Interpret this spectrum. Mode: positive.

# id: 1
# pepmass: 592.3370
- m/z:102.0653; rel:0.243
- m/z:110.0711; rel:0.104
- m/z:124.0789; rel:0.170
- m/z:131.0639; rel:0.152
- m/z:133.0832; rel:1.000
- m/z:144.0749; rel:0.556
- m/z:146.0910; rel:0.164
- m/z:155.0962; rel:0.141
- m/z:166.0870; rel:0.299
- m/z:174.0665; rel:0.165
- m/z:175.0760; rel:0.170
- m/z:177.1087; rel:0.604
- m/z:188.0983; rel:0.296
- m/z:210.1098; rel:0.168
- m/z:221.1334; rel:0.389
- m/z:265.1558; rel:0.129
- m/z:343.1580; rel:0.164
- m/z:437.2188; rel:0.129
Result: Best ion formula, uncertain: C34H46N3O6+. Another ion of the same compound would help confirm this. Eluted at 5.5 min.

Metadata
Organism: Homo sapiens
MS platform: maXis
Method: aqueous extract, maXis
Material: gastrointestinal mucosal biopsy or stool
Study: Human dataset
MassIVE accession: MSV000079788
